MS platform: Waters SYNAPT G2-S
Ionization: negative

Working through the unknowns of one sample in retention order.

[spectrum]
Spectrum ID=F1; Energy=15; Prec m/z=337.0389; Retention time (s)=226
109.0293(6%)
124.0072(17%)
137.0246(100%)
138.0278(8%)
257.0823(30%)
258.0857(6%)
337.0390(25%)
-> Ion C15H13O7S-, likely [M-H]- of C15H14O7S; structure open.
Fragment ions: 109.0293 C6H5O2-; 137.0246 C7H5O3-; 257.0823 C15H13O4- (loss of SO3); 337.0390 C15H13O7S- precursor

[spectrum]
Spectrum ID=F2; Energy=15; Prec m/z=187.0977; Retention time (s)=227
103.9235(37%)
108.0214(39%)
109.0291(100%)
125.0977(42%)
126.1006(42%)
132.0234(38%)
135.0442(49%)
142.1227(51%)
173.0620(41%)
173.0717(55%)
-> Composition C9H15O4-; not identified further. Much of the strong signal is not assigned to this ion.

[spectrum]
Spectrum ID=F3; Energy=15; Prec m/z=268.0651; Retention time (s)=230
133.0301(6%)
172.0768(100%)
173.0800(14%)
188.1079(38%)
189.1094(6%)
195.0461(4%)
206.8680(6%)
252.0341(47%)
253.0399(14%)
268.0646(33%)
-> Ion C12H14NO4S-, likely [M-H]- of C12H15NO4S; structure open.
Fragment ions: 133.0301 C8H5O2-; 172.0768 C11H10NO- (loss of CH4O3S); 188.1079 C12H14NO- (loss of SO3); 252.0341 C11H10NO4S- (loss of CH4); 268.0646 C12H14NO4S- precursor

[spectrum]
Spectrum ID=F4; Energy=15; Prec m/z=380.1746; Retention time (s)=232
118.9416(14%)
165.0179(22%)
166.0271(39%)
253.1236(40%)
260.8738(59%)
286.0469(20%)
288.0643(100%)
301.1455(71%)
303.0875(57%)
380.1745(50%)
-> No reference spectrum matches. Formula: undetermined.

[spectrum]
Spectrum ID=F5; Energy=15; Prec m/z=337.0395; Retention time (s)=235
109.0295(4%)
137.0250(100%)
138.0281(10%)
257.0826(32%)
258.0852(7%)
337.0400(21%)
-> Ion C15H13O7S-, likely [M-H]- of C15H14O7S; structure open.
Fragment ions: 109.0295 C6H5O2-; 137.0250 C7H5O3-; 257.0826 C15H13O4- (loss of SO3); 337.0400 C15H13O7S- precursor

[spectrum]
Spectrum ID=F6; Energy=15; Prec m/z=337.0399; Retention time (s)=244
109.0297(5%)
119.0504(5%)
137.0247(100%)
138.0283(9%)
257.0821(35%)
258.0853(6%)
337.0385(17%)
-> Ion C15H13O7S-, likely [M-H]- of C15H14O7S; structure open.
Fragment ions: 109.0297 C6H5O2-; 119.0504 C8H7O-; 137.0247 C7H5O3-; 257.0821 C15H13O4- (loss of SO3); 337.0385 C15H13O7S- precursor

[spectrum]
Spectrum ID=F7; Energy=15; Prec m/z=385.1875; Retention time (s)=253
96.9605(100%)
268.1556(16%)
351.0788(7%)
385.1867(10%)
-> Composition C19H29O8-; not identified further. A better scan would help confirm this. Much of the strong signal is not assigned to this ion.

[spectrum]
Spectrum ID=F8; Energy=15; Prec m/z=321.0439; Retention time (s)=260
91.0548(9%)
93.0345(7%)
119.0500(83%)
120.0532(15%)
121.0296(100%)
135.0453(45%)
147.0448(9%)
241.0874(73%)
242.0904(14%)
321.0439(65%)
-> [M-H]- of C15H14O6S; a weak lead is O=S(=O)(O)Oc1ccc(C2COc3cc(O)ccc3C2)cc1 or something close to it.
Fragment ions: 91.0548 C7H7-; 93.0345 C6H5O-; 119.0500 C8H7O-; 121.0296 C7H5O2-; 135.0453 C8H7O2-; 147.0448 C9H7O2-; 241.0874 C15H13O3- (loss of SO3); 321.0439 C15H13O6S- precursor
Structure candidates for C15H14O6S [M-H]-, most likely first: O=S(=O)(O)Oc1ccc(C2COc3cc(O)ccc3C2)cc1, p=13%; O=S(=O)(O)Oc1ccc2c(c1)OC(c1ccc(O)cc1)CC2 (in silico), p=5%; O=S(=O)(O)Oc1ccc(C2CCc3ccc(O)cc3O2)cc1 (in silico), p=4%; none of these, p=78%
